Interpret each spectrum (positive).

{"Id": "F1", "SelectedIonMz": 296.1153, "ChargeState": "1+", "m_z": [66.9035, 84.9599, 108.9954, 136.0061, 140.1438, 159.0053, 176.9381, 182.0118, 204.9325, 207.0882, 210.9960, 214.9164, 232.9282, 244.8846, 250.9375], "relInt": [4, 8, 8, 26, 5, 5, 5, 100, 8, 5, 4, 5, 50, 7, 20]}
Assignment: C11H22NO6S+; most likely C11H21NO6S as [M+H]+. No structure assigned. Class: Carboxylic acids and derivatives. A better scan would help confirm this. (p = 0.77). Observed at 1.5 min.
Candidates for C11H21NO6S [M+H]+, with the chance of each: 13% CCCCCC(=O)CC(NCCS(=O)(=O)O)C(=O)O (in silico); 87% something else

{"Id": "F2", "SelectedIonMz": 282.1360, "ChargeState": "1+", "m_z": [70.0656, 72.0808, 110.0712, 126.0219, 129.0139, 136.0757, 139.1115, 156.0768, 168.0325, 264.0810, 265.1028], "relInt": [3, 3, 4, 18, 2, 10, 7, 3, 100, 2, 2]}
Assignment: Ranked ion formulas (unconfirmed): C14H21ClN3O+ (score 0.30, explains 79%); C13H21N3O2P+ (score 0.08, explains 83%). Small ions: 139.1115 C9H15O+, 136.0757 C8H10NO+. Observed at 2.3 min.

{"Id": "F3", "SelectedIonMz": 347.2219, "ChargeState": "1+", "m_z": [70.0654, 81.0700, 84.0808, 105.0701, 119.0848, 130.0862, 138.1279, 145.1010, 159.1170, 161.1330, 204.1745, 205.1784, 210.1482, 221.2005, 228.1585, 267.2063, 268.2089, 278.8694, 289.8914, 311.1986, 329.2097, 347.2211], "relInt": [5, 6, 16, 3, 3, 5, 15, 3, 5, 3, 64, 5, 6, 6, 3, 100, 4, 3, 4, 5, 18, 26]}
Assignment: Small ions: 138.1279 C9H16N+, 84.0808 C5H10N+, 81.0700 C6H9+. Observed at 2.3 min.

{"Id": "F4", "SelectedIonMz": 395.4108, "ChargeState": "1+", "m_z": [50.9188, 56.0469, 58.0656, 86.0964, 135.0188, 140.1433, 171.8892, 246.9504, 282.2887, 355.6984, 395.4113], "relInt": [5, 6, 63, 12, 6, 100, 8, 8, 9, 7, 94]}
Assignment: Peaks explained: 140.1433 C9H18N+, 86.0964 C5H12N+, 58.0656 C3H8N+. Likely HALS: 61260-55-7, CC1(C)CC(NCCCCCCNC2CC(C)(C)NC(C)(C)C2)CC(C)(C)N1 (C24H50N4, [M+H]+). Class: Piperidines. (p = 0.76). Observed at 2.4 min.
Candidates for C24H50N4 [M+H]+, with the chance of each: 76% HALS: 61260-55-7, CC1(C)CC(NCCCCCCNC2CC(C)(C)NC(C)(C)C2)CC(C)(C)N1; 3% CC1NC(C)(C)CC(NCCCCCCNC2CC(C)(C)NC(C)C2C)C1C; 3% CCCCCC(N)N(C1CC(C)(C)NC(C)(C)C1)C1CC(C)(C)NC(C)(C)C1; 18% something else

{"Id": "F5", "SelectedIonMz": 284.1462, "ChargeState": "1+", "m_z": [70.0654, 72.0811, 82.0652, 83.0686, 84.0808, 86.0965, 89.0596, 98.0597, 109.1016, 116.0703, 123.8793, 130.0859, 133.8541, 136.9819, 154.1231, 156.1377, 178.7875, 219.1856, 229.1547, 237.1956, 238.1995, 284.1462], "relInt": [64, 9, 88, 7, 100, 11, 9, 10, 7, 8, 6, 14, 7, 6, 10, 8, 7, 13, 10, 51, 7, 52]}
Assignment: Ranked ion formulas (unconfirmed): C18H22NS+ (score 0.31, explains 45%). Small ions: 84.0808 C5H10N+, 82.0652 C5H8N+, 70.0654 C4H8N+. Observed at 2.6 min.

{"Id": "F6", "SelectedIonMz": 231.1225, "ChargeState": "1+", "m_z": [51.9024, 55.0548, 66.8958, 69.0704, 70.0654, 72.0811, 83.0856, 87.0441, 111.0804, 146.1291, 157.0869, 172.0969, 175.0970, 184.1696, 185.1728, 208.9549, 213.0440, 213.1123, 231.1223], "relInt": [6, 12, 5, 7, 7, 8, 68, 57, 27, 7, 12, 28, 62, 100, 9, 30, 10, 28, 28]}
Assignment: Tentative composition C11H19O5+. (p = 0.87). Observed at 2.7 min.
Candidates for C11H18O5 [M+H]+, with the chance of each: 33% 8-(oxiran-2-ylmethoxy)-8-oxooctanoic acid, O=C(O)CCCCCCC(=O)OCC1CO1; 3% O=C1CCCCCCC(=O)OC(CO)CO1 (in silico); 64% something else

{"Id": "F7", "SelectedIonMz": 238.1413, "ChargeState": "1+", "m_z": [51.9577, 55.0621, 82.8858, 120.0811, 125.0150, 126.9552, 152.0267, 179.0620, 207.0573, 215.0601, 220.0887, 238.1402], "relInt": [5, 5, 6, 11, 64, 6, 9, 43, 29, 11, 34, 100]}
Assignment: The ion is C11H21NNaO3+. Another ion of the same compound would help confirm this. Much of the strong signal is not assigned to this ion. Observed at 2.9 min.

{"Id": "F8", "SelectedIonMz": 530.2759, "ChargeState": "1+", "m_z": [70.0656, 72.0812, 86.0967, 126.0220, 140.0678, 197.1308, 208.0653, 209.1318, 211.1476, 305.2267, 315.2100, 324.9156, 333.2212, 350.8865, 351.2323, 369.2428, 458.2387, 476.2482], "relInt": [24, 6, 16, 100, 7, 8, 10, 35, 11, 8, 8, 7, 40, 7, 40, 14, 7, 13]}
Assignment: Assigned ions: 333.2212 C24H29O+, 126.0220 C2H8NO3S+. Tentative composition C26H44NO8S+. Class: Steroids and steroid derivatives. (p = 0.68). Observed at 3.3 min.

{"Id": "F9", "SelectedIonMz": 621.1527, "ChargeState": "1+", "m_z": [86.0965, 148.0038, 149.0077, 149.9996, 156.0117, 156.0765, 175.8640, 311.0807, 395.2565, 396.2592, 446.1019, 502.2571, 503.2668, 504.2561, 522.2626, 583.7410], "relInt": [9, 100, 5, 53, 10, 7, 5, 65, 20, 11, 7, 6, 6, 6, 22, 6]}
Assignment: The ion is C24H29N8O8S2+. A better scan would help confirm this. (p = 0.96). Observed at 3.7 min.

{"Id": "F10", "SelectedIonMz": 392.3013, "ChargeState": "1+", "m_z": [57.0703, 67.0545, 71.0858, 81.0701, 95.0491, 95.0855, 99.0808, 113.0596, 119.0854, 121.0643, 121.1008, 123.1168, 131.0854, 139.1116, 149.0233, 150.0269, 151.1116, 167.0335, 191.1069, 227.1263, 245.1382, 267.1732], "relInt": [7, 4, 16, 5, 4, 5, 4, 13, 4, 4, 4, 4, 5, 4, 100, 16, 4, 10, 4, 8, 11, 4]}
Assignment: Small ions: 113.0596 C6H9O2+, 71.0858 C5H11+, 57.0703 C4H9+. Observed at 3.8 min.

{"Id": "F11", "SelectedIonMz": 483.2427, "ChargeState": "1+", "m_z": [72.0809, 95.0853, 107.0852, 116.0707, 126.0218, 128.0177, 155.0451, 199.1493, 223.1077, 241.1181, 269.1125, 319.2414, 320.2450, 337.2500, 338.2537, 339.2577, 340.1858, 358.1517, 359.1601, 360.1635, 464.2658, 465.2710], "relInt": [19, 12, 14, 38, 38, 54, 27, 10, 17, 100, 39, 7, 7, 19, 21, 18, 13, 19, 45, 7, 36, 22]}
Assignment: Small ions: 155.0451 C6H7N2O3+, 116.0707 C5H10NO2+, 72.0809 C4H10N+. Observed at 3.8 min.

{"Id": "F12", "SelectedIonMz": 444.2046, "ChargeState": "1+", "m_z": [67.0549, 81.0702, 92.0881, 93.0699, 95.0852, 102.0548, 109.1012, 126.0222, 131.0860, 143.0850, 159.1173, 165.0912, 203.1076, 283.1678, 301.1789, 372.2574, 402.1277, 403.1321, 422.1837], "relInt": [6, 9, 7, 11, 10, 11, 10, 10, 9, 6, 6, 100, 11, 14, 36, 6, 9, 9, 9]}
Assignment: Ranked ion formulas (unconfirmed): C23H31N3O4P+ (score 0.09, explains 79%). Small ions: 109.1012 C8H13+, 102.0548 C4H8NO2+, 93.0699 C7H9+. Observed at 3.9 min.

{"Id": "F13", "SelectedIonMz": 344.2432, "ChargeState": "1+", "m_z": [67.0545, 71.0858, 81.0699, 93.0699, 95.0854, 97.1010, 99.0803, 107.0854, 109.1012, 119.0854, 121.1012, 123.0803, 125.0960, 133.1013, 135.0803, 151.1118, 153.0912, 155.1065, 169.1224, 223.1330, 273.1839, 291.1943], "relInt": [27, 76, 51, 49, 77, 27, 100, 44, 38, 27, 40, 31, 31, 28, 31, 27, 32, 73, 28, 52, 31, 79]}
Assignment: Tentative composition C18H34NO5+. (p = 0.56). Observed at 4.9 min.

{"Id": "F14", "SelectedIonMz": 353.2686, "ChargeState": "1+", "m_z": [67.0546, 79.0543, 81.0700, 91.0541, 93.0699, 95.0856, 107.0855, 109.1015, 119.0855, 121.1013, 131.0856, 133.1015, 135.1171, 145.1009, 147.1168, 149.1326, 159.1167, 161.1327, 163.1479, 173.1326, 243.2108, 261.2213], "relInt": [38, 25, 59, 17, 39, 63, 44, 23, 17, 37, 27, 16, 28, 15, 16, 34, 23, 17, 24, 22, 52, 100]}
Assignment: Fragments: 261.2213 C18H29O+, 95.0856 C7H11+, 81.0700 C6H9+. Tentatively the lipid MG 18:3 (C21H36O4, [M+H]+). (p = 0.57). Observed at 5.9 min.

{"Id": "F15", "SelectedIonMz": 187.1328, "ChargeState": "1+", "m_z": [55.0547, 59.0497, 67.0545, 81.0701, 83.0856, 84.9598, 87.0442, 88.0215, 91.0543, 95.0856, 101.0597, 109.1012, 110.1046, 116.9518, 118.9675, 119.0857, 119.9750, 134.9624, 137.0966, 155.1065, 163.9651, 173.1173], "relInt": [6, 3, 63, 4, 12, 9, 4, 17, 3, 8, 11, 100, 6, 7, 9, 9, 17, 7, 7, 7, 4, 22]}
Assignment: Peaks explained: 173.1173 C9H17O3+, 109.1012 C8H13+, 67.0545 C5H7+. C10H19O3+; most likely C10H18O3 as [M+H]+. No structure assigned. (p = 0.85). Observed at 6.6 min.
Candidates for C10H18O3 [M+H]+, with the chance of each: 6% Methyl 9-oxononanoate, COC(=O)CCCCCCCC=O; 4% methyl 2-formyloctanoate, CCCCCCC(C=O)C(=O)OC; 90% something else

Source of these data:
Organism or sample type: Mus musculus
MS platform: Q Exactive
Preparation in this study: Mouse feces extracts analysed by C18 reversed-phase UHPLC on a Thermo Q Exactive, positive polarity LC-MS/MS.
Sample metadata: medium: high-fat diet; material: feces
Dataset: SEED - Fpr1
